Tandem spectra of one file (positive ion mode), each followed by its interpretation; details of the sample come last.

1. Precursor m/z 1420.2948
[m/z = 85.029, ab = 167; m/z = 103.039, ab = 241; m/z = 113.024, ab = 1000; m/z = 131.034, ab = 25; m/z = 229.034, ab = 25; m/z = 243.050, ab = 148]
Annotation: Fragments with one fitting formula: 113.024 C5H5O3+, 103.039 C4H7O3+, 85.029 C4H5O2+. No formula scored well. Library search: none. tR 9.1 min.

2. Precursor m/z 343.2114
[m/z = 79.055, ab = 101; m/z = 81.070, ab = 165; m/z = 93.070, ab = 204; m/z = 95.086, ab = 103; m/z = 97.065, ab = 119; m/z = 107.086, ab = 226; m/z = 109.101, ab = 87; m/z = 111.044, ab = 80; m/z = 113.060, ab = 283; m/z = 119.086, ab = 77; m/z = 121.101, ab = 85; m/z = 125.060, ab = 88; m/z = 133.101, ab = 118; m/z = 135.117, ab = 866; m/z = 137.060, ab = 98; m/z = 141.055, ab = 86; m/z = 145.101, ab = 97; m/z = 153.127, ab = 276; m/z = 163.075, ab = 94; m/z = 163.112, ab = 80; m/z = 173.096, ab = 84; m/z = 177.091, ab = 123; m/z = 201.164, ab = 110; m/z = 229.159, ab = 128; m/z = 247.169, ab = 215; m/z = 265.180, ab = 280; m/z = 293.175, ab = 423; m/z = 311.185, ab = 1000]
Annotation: Losses from the precursor: CH4O to 311.185. Likely formula C18H30O6 ([M+H]+, ion C18H31O6+). tR 9.1 min.

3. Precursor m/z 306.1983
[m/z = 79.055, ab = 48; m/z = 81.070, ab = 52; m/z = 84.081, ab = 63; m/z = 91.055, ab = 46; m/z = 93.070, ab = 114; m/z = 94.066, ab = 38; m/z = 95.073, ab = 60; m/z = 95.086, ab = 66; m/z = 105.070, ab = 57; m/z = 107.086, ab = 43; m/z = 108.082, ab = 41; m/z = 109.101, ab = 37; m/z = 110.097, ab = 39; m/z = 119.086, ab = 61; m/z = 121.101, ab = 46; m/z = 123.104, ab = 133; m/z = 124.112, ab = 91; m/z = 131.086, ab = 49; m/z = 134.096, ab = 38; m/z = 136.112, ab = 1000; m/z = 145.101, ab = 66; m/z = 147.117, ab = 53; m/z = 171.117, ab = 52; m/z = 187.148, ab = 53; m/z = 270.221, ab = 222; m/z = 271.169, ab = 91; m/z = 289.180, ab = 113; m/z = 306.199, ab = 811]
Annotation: Losses from the precursor: HCl to 270.221. Fragments with one fitting formula: 136.112 C9H14N+, 124.112 C8H14N+, 93.070 C7H9+. Ranked ion formulas (unconfirmed): C19H29ClN+ (score 0.09, explains 71%). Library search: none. tR 9.4 min.

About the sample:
Source given for the study: environmental samples
Acquired on: Q Exactive
Preparation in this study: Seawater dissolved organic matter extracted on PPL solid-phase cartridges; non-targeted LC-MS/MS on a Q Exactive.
Sample metadata: extract: PPL solid-phase extraction; material: seawater dissolved organic matter, PPL extract; setting: California Current Ecosystem, summer 2019
Data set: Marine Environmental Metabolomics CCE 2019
